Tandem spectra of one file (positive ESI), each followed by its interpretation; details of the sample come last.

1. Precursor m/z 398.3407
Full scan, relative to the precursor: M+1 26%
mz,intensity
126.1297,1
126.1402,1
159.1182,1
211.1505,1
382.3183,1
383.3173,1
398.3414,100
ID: Tentative composition C27H44NO+. A better scan would help confirm this. (p = 0.69). Retention time: 15 s. Collision energy 20.
Assigned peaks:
- 159.1182: C12H15+
- 211.1505: C16H19+
- 398.3414: C27H44NO+ (precursor)
Candidates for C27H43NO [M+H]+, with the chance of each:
- 0.21 Solanidine, CC1CCC2C(C)C3C(CC4C5CC=C6CC(O)CCC6(C)C5CCC43C)N2C1
- 0.79 none of these

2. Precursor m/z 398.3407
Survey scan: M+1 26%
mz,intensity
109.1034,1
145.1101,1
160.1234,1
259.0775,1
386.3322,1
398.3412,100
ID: Tentative composition C27H44NO+. A better scan would help confirm this. Retention time: 15 s. Collision energy 20.

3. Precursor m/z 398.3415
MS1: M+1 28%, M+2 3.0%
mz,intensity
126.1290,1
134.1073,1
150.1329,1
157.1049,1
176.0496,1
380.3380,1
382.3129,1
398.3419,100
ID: Tentative composition C27H44NO+. Retention time: 17 s. Collision energy 20.

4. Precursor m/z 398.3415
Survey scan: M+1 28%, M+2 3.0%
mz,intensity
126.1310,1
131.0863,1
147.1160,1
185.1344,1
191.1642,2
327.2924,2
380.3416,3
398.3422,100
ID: Tentative composition C27H44NO+. A better scan would help confirm this. Retention time: 17 s. Collision energy 20.

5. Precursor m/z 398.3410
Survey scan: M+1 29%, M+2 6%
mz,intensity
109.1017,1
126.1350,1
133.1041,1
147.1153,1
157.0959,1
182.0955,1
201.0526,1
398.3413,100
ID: Tentative composition C27H44NO+. A better scan would help confirm this. Retention time: 20 s. Collision energy 20.

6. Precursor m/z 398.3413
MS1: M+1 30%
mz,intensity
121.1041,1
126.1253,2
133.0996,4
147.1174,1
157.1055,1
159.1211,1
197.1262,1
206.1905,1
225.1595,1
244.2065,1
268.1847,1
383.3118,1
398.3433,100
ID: Tentative composition C27H44NO+. (p = 0.70). Retention time: 21 s. Collision energy 20.
Assigned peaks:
- 133.0996: C10H13+
- 147.1174: C11H15+
- 206.1905: C14H24N+
- 244.2065: C17H26N+
- 398.3433: C27H44NO+ (precursor)
Candidates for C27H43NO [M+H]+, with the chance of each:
- 0.33 Solanidine, CC1CCC2C(C)C3C(CC4C5CC=C6CC(O)CCC6(C)C5CCC43C)N2C1
- 0.04 Verazine, CC1CCC(C(C)C2CCC3C4CC=C5CC(O)CCC5(C)C4CCC23C)=NC1
- 0.03 Veralinine, CC1CCC(C(C)C2(C)CCC3C2=CCC2C3CC=C3CC(O)CCC32C)NC1
- 0.60 none of these

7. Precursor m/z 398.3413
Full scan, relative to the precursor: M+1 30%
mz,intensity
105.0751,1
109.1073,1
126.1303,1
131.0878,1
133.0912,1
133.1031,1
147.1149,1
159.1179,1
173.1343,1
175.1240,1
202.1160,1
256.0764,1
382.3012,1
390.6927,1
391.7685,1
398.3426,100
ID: Tentative composition C27H44NO+. A better scan would help confirm this. Retention time: 21 s. Collision energy 20.

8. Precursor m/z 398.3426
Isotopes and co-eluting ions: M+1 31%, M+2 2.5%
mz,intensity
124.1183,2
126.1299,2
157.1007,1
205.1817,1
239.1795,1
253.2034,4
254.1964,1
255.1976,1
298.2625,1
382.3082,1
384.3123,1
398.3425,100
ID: Tentative composition C27H44NO+. A better scan would help confirm this. Retention time: 22 s. Collision energy 20.

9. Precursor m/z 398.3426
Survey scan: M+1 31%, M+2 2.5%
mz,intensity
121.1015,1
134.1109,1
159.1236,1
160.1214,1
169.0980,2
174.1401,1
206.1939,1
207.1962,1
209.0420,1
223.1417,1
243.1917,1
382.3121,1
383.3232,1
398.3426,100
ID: Tentative composition C27H44NO+. A better scan would help confirm this. Retention time: 23 s. Collision energy 20.

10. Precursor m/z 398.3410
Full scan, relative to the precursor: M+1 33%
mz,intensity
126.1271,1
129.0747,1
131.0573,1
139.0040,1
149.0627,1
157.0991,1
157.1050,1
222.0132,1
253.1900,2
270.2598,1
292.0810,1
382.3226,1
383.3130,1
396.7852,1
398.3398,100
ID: Tentative composition C27H44NO+. A better scan would help confirm this. Retention time: 23 s. Collision energy 20.

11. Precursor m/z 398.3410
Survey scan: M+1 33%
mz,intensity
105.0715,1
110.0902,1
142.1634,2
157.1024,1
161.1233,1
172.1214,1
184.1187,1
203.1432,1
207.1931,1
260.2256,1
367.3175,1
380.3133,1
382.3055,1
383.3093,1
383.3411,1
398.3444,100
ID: Tentative composition C27H44NO+. A better scan would help confirm this. Retention time: 24 s. Collision energy 20.

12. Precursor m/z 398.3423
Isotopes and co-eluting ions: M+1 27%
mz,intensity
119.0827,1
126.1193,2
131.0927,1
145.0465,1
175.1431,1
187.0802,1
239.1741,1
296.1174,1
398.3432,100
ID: Tentative composition C27H44NO+. A better scan would help confirm this. Retention time: 24 s. Collision energy 20.

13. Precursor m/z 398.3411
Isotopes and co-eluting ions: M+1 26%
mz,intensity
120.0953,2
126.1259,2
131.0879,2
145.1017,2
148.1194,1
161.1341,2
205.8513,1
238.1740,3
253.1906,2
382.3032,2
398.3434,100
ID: Tentative composition C27H44NO+. A better scan would help confirm this. Retention time: 25 s. Collision energy 20.

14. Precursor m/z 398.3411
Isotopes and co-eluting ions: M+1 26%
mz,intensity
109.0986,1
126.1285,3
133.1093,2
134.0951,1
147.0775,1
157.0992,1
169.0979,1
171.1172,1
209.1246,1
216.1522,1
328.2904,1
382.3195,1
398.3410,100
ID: Tentative composition C27H44NO+. A better scan would help confirm this. Retention time: 25 s. Collision energy 20.

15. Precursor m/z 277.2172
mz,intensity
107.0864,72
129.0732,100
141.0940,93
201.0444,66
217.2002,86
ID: Tentative composition C18H29O2+. Another ion of the same compound would help confirm this. Some main peaks are unassigned, so the spectrum may be mixed. Retention time: 88 s. Collision energy 20.

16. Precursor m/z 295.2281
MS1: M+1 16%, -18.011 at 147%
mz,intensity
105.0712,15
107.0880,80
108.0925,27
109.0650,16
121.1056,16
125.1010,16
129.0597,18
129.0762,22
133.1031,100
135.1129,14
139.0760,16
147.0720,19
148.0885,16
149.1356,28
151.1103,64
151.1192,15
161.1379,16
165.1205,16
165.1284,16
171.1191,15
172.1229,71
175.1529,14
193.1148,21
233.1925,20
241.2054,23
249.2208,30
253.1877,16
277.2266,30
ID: Tentative composition C18H31O3+. A better scan would help confirm this. Some main peaks are unassigned, so the spectrum may be mixed. Retention time: 88 s. Collision energy 20.

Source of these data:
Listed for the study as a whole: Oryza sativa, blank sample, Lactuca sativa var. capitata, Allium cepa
Acquired on: Waters Xevo G2 Q-Tof
Run details: organism: Solanum tuberosum; cultivar: Danshaku; tissue: subterranean tuber epidermis
Project: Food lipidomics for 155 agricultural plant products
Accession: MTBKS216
